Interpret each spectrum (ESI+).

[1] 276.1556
'192.094','100'
'220.088','100'
'191.086','72' "C15H11+ loss of CH11NO3"
'202.077','35'
'203.085','34'
'204.092','16'
'129.069','15' "C10H9+"
'190.078','15'
'155.059','14'
'230.096','13'
'205.099','12' "C16H13+ loss of H9NO3"
'219.081','12'
'105.033','11' "C7H5O+"
'121.063','10' "C8H9O+"
'115.053','9' "C9H7+"
'235.111','8'
'142.040','6'
'189.070','6'
'147.080','5' "C10H11O+"
'124.074','5' "C7H10NO+"
'104.048','4' "C7H6N+"
'178.079','4'
'227.073','4'
'127.053','4'
'262.036','3'
'105.069','3'
'197.128','3'
'230.151','3'
'172.074','3'
Result: Best ion formula, uncertain: C16H22NO3+. A better scan would help confirm this. Elutes at 8.1 min.

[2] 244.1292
'171.117','100' "C13H15+ loss of C2H3NO2"
'156.092','98'
'170.097','94' "C12H12N+ loss of C3H6O2"
'198.127','86' "C14H16N+ loss of CH2O2"
'143.085','71' "C11H11+"
'183.103','53'
'128.061','39'
'172.114','37'
'157.099','36' "C12H13+ loss of C3H5NO2"
'168.081','34' "C12H10N+ loss of C3H8O2"
'129.068','31' "C10H9+"
'244.132','27' "precursor"
'182.097','26' "C13H12N+ loss of C2H6O2"
'155.071','21'
'141.068','20' "C11H9+"
'154.065','19' "C11H8N+ loss of C4H10O2"
'199.131','15'
'142.075','14'
'158.108','12'
'144.088','11'
'181.102','11' "C14H13+ loss of CH5NO2"
'201.089','10' "C13H13O2+ loss of C2H5N"
'145.098','10' "C11H13+ loss of C4H5NO2"
'120.081','9'
'184.111','9' "C13H14N+ loss of C2H4O2"
'130.065','8'
'140.048','8' "C10H6N+"
'166.075','8'
'98.058','8' "C5H8NO+"
'196.112','7' "C14H14N+ loss of CH4O2"
'115.053','7' "C9H7+"
'105.070','6' "C8H9+"
'203.084','6'
'165.070','6' "C13H9+ loss of C2H9NO2"
'117.068','5' "C9H9+"
'226.122','5' "C15H16NO+ loss of H2O"
Result: C15H18NO2+; most likely C15H17NO2 as [M+H]+. No structure assigned. Elutes at 8.5 min.

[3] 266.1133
'120.080','100'
'253.043','84'
'115.053','63' "C9H7+"
'117.068','55' "C9H9+"
'254.051','50'
'192.093','45'
'172.020','41'
'105.033','40' "C7H5O+"
'175.062','35'
'203.086','30' "C16H11+ loss of CH5NO2"
'202.078','29'
'97.967','28'
'226.019','27'
'103.053','27' "C8H7+"
'191.083','22' "C15H11+ loss of C2H5NO2"
'227.027','22'
'152.071','21' "C8H10NO2+"
'220.088','20'
'178.079','18'
'221.095','15' "C16H13O+ loss of CH3NO"
'209.119','14'
'205.100','13' "C16H13+ loss of CH3NO2"
'193.100','13' "C15H13+ loss of C2H3NO2"
'121.084','12'
'255.055','12'
'160.073','11'
'207.115','11' "C16H15+ loss of CHNO2"
'107.082','11'
'224.142','11'
'248.111','11'
'144.049','10'
'179.085','10' "C14H11+ loss of C3H5NO2"
'106.064','10' "C7H8N+"
'145.064','10' "C10H9O+"
'220.116','10'
'195.054','9'
Result: C17H16NO2+; most likely C17H15NO2 as [M+H]+. No structure assigned. A better scan would help confirm this. Elutes at 8.0 min.

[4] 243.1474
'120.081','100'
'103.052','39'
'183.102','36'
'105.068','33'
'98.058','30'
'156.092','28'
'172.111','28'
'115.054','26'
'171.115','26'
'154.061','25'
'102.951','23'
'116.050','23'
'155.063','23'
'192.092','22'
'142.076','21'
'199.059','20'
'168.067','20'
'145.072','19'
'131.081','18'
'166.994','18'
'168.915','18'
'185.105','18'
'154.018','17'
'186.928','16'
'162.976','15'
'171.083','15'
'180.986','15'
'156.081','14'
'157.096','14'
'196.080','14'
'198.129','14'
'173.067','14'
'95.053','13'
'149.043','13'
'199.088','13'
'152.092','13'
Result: Tentative formulas, best first: C15H19N2O+ 0.67. If right, neutral C15H18N2O, [M+H]+. Under C15H19N2O+: fragments: 198.129 C14H16N+, 185.105 C12H13N2+, 172.111 C12H14N+, 171.115 C13H15+, 156.081 C11H10N+, 116.050 C8H6N+, 115.054 C9H7+, 105.068 C8H9+, 103.052 C8H7+, 98.058 C5H8NO+. Elutes at 8.4 min.

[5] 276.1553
'220.089','100'
'192.093','90'
'191.086','62' "C15H11+ loss of CH11NO3"
'203.086','46'
'202.078','23'
'230.095','22'
'121.064','20' "C8H9O+"
'205.100','19' "C16H13+ loss of H9NO3"
'204.093','15'
'105.032','10' "C7H5O+"
'219.080','10'
'129.070','9' "C10H9+"
'155.061','9'
'190.078','8'
'128.068','8'
'235.114','8'
'130.066','7' "C9H8N+"
'115.055','6' "C9H7+"
'103.053','5' "C8H7+"
'228.177','5'
'189.072','4'
'142.042','4'
'221.093','4'
'187.149','4'
'147.079','4'
'186.089','3'
'201.064','3'
'231.080','3'
'100.076','3'
'138.079','3'
'120.081','3'
'181.084','3'
'218.118','3'
'105.071','3'
'139.099','3'
Result: Best ion formula, uncertain: C16H22NO3+. A better scan would help confirm this. Elutes at 7.9 min.

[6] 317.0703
'317.074','100' "precursor"
'239.028','99' "C13H7N2OS+ loss of C6H6"
'246.092','27' "C17H12NO+ loss of C2HNS"
'240.031','20'
'172.021','17' "C10H6NS+"
'120.081','12'
'272.107','12'
'247.096','8'
'195.055','7' "C12H7N2O+"
'203.086','6' "C16H11+"
'284.093','6'
'228.080','6' "C17H10N+ loss of C2H3NOS"
'211.032','6' "C12H7N2S+"
'271.085','5' "C18H11N2O+ loss of CH2S"
'254.247','5'
'193.043','5'
'289.080','4' "C18H13N2S+ loss of CO"
'255.083','4'
'202.080','4'
'239.070','4'
'229.086','4'
'162.972','4'
'256.080','4'
'241.027','3'
'220.084','3'
'184.021','3'
'196.062','3'
'273.111','3'
'274.082','3'
'199.013','3'
'179.059','3'
'205.101','3'
Result: Best ion formula, uncertain: C19H13N2OS+. Another ion of the same compound would help confirm this. Elutes at 8.5 min.

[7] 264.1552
'146.117','100' "C7H16NO2+"
'204.138','37' "C13H18NO+ loss of C2H4O2"
'120.079','31'
'115.054','14' "C9H7+"
'136.075','10' "C8H10NO+"
'193.099','7' "C15H13+ loss of H9NO3"
'147.121','7'
'203.085','7'
'192.093','7'
'191.086','6'
'105.033','5' "C7H5O+"
'152.073','4'
'205.099','4'
'205.142','4'
'202.078','4'
'220.088','4'
'178.077','4'
'97.968','4'
'103.055','3'
'128.060','3'
'117.068','3'
'180.102','3'
Result: C15H22NO3+; most likely C15H21NO3 as [M+H]+. No structure assigned. A better scan would help confirm this. Elutes at 7.9 min.

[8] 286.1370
'244.112','100'
'239.105','97' "C14H16NaO2+ loss of CH5NO"
'221.091','87'
'193.096','79'
'192.090','78'
'166.064','55' "C12H8N+"
'105.032','47'
'217.102','46'
'210.103','32'
'202.078','30'
'204.091','25'
'129.102','23'
'203.085','23'
'220.086','22'
'222.094','22'
'129.070','21' "C10H9+"
'171.054','20'
'214.157','20'
'240.109','19'
'103.054','19' "C8H7+"
'191.084','19'
'205.095','17'
'245.114','17'
'120.080','17'
'144.044','17' "C9H6NO+"
'143.063','16'
'158.097','16' "C11H12N+"
'242.100','16'
'170.956','16'
'186.128','15' "C13H16N+"
'155.058','15'
'105.070','14' "C8H9+"
'145.074','14'
'146.012','14'
'243.105','14'
'139.978','13'
Result: Best ion formula, uncertain: C15H21NNaO3+. Another ion of the same compound would help confirm this. Elutes at 7.9 min.

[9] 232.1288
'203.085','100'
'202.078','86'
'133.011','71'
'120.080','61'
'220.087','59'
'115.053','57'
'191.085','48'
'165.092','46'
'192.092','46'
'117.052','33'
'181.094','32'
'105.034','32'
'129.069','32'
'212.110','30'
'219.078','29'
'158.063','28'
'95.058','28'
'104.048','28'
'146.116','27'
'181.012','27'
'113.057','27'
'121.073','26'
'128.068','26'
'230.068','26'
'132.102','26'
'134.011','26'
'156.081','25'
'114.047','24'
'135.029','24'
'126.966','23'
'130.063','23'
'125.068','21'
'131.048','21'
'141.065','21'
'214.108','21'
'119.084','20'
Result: Mass differences fit C3H9NO2 to 141.065. Small ions: 117.052 C5H9O3+. Elutes at 7.9 min.

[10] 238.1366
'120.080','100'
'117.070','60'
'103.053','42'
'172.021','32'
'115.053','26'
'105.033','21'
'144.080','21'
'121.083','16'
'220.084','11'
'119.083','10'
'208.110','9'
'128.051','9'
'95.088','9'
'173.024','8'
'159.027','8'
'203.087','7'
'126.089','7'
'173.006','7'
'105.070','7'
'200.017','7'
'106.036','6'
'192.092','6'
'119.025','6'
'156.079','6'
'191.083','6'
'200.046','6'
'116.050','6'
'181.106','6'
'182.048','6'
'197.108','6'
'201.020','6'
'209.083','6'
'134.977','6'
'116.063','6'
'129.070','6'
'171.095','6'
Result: Tentative formulas, best first: C12H20N3S+ 0.11. Elutes at 6.6 min.

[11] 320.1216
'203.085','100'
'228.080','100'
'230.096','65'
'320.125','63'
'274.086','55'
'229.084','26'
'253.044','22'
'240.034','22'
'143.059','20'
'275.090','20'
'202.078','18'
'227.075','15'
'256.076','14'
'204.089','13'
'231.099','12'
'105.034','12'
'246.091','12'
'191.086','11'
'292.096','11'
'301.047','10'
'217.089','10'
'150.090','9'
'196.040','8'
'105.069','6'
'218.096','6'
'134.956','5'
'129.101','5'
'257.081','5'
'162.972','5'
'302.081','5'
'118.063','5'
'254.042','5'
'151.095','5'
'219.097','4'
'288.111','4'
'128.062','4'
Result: Likely metal adduct ion. Elutes at 7.9 min.

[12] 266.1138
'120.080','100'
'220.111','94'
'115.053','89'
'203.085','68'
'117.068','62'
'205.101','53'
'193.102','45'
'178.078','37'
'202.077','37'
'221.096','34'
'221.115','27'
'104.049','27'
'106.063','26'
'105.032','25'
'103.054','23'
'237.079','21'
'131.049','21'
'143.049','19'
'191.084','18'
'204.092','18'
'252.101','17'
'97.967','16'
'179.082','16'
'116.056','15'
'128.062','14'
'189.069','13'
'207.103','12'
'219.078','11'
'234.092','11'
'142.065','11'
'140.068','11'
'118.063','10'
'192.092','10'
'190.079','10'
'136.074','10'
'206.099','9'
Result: Mass differences fit CH2O2 to 220.111, C2H5NO2 to 191.084. Tentative formulas, best first: C17H16NO2+ 0.60. If right, neutral C17H15NO2, [M+H]+. Under C17H16NO2+: peaks explained: 252.101 C16H14NO2+, 234.092 C16H12NO+, 221.096 C16H13O+, 220.111 C16H14N+, 219.078 C16H11O+, 205.101 C16H13+, 203.085 C16H11+, 193.102 C15H13+, 191.084 C15H11+, 189.069 C15H9+, 143.049 C10H7O+, 142.065 C10H8N+, 140.068 C7H10NO2+, 136.074 C8H10NO+, 131.049 C9H7O+, 118.063 C8H8N+, 117.068 C9H9+, 115.053 C9H7+, 106.063 C7H8N+, 105.032 C7H5O+, 104.049 C7H6N+, 103.054 C8H7+. Elutes at 8.2 min.

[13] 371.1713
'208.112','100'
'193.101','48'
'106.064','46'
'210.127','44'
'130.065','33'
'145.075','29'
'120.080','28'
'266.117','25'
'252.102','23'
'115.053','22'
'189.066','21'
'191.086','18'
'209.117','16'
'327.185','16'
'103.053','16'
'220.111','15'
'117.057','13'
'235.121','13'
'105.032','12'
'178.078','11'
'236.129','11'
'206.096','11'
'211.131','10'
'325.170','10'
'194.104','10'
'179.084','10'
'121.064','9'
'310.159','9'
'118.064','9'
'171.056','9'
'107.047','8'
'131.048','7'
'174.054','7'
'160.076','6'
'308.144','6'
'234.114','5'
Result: Mass differences fit CO2 to 327.185. Tentative formulas, best first: C24H23N2O2+ 0.13. Elutes at 8.3 min.

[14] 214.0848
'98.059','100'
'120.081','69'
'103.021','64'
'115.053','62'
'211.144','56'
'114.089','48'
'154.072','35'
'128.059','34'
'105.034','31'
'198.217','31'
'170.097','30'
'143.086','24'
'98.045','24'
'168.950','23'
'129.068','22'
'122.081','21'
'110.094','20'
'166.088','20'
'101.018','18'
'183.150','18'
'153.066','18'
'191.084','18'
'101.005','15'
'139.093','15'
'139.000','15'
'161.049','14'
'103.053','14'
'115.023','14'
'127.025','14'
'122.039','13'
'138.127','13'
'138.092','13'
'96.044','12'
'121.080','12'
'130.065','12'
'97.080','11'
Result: Mass differences fit CO2 to 170.097. Small ions: 138.092 C8H12NO+. Elutes at 8.1 min.

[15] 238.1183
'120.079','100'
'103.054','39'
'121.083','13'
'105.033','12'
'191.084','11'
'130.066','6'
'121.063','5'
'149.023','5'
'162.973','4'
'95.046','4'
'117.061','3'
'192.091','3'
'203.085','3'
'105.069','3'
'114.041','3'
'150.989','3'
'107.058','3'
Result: Tentative formulas, best first: C16H16NO+ 0.26; C11H16N3O3+ 0.14. Elutes at 7.9 min.

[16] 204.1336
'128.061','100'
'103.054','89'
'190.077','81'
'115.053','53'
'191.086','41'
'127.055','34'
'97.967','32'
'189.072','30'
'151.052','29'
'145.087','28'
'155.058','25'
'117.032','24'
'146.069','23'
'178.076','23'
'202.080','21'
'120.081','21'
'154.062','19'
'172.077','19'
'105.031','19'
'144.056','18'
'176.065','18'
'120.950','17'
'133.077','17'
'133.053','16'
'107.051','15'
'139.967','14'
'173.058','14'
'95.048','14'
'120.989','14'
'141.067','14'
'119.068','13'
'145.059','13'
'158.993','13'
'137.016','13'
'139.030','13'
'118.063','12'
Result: Mass differences fit C3H9N to 145.059. Small ions: 119.068 C5H11O3+. Elutes at 7.8 min.

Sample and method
Species: Photorhabdus or Xenorhabdus
Instrument: impact
Preparation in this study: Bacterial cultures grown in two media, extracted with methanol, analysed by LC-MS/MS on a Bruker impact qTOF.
Extract: methanol
Method: Bruker impact qTOF LC-MS/MS
Material: bacterial culture extract
Study: PhotoXeno Thai screen
Repository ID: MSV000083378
